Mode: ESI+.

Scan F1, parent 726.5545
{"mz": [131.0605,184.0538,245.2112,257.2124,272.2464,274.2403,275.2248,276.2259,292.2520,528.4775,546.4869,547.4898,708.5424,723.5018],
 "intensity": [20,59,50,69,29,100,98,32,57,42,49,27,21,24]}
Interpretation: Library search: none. Formula: undetermined. Neutral losses: H2O to 708.5424. By mass alone: 131.0605 C8H7N2+. Elutes at 6.4 min.

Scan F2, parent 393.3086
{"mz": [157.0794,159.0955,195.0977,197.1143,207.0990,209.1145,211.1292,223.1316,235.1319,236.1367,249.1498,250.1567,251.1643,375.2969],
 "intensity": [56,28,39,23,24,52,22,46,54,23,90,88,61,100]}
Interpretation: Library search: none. Formula: undetermined. Neutral losses: H2O to 375.2969. Elutes at 6.5 min.

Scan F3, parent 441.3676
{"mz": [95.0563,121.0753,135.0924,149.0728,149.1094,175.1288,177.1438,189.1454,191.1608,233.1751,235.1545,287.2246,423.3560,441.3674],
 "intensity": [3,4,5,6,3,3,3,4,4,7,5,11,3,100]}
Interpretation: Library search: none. Formula: undetermined. Neutral losses: H2O to 423.3560. Elutes at 6.5 min.

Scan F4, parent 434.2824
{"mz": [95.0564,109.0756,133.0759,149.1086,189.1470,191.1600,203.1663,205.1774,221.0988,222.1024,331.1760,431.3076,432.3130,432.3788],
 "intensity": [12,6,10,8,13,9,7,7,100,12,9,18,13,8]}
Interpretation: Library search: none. Formula: undetermined. By mass alone: 109.0756 C6H9N2+. Elutes at 5.9 min.

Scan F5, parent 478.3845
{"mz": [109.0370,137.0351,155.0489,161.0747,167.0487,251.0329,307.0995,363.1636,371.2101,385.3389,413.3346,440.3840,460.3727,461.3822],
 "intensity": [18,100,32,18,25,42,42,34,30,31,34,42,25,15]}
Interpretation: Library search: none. Formula: undetermined. Neutral losses: H2O to 460.3727. Elutes at 5.7 min.

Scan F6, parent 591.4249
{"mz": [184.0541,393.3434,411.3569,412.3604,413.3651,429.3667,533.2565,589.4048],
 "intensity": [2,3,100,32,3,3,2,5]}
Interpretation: Tentative composition C35H59O7+. A better scan would help confirm this. Some main peaks are unassigned, so the spectrum may be mixed. Elutes at 6.1 min.

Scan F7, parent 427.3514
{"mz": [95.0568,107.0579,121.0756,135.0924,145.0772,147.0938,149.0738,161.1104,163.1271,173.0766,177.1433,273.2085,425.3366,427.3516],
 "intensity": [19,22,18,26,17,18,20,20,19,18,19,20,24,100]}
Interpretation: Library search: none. Formula: undetermined. By mass alone: 121.0756 C7H9N2+. Elutes at 6.5 min.

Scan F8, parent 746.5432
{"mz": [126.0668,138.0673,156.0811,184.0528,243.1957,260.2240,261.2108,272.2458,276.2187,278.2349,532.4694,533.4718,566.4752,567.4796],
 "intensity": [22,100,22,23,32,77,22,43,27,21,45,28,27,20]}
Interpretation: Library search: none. Formula: undetermined. By mass alone: 156.0811 C11H10N+. Elutes at 6.2 min.

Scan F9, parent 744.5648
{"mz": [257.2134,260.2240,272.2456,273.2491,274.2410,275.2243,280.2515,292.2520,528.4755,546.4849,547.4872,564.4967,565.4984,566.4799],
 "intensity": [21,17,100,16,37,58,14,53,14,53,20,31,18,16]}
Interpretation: Tentative composition C41H78NO10+. Elutes at 6.3 min.

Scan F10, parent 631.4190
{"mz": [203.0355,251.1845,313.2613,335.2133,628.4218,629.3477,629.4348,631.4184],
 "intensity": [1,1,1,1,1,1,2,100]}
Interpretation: Tentative composition C35H60NaO8+. A better scan would help confirm this. Elutes at 6.1 min.

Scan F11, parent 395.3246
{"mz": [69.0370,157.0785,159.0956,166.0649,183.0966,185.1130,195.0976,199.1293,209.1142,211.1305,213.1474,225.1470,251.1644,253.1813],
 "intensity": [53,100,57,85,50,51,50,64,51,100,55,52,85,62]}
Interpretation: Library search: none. Formula: undetermined. Elutes at 6.6 min.

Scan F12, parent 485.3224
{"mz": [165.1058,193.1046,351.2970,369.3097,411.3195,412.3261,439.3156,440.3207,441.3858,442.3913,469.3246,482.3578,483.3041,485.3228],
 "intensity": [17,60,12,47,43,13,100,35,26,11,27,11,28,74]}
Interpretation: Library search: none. Formula: undetermined. Neutral losses: CH2O2 to 439.3156. Elutes at 5.7 min.

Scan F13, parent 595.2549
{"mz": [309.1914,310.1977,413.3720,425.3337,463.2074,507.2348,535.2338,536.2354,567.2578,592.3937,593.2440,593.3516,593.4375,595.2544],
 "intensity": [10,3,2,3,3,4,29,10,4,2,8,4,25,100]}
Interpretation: Tentative composition C31H40NaO10+. A better scan would help confirm this. Elutes at 5.7 min.

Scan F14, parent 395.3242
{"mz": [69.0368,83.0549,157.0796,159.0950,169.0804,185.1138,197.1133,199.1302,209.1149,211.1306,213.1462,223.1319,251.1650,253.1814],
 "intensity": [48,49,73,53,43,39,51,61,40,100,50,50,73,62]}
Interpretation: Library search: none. Formula: undetermined. Elutes at 5.9 min.

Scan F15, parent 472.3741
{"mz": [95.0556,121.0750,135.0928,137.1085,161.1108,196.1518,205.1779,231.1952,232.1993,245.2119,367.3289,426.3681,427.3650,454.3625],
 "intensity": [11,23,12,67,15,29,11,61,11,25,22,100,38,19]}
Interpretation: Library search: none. Formula: undetermined. Neutral losses: H2O to 454.3625, CH2O2 to 426.3681. Elutes at 6.2 min.

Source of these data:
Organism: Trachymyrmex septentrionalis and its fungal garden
Acquired on: impact HD
Material: fungus garden
Latitude and longitude as deposited: 39.87 N, 74.53 W
Extract: dichloromethane:methanol 2:1
Data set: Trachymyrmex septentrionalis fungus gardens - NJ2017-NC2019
